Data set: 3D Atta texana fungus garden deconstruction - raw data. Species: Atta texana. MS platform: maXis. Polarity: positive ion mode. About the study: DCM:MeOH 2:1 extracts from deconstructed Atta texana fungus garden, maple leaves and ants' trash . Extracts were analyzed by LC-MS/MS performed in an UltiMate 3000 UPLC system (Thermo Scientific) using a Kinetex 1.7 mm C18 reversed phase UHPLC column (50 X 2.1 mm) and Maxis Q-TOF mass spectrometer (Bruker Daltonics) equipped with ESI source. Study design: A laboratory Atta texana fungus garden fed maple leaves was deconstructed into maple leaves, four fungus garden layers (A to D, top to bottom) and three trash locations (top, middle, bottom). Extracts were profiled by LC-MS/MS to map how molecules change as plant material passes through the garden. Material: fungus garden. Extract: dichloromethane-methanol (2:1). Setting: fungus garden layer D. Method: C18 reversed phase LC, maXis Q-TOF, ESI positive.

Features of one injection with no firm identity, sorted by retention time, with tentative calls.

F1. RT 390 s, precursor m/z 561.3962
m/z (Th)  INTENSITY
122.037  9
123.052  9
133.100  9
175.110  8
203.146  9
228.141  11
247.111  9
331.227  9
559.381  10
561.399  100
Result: Tentative composition C28H58NaO9+. Another ion of the same compound would help confirm this.

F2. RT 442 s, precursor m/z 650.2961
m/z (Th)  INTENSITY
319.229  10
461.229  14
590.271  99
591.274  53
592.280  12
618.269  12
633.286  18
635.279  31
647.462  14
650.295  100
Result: Losses from the precursor: CH4O to 618.269.

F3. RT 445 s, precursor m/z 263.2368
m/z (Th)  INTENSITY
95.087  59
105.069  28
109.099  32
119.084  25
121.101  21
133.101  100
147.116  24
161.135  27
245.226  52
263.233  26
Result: Ion formula C18H31O+; adduct and structure open. A better scan would help confirm this.

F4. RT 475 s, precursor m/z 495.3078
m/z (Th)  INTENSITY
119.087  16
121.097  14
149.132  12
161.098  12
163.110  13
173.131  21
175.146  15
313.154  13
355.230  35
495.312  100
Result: Low-mass fragments fit 149.132 C11H17+, 121.097 C4H13N2O2+.

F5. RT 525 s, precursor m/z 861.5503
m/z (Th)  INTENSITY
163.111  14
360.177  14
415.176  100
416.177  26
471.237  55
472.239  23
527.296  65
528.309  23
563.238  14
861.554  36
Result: Not annotated.

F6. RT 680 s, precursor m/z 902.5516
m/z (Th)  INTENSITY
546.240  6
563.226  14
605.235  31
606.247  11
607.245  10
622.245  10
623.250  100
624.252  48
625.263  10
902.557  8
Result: C55H73N4O7+; most likely C55H72N4O7 as [M+H]+. No structure assigned. Class: Tetrapyrroles and derivatives. What was isolated is the M+1 isotope of that ion.

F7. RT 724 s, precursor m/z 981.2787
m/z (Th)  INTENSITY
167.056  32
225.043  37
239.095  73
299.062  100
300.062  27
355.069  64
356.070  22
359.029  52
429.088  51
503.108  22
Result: Likely siloxane background ion.
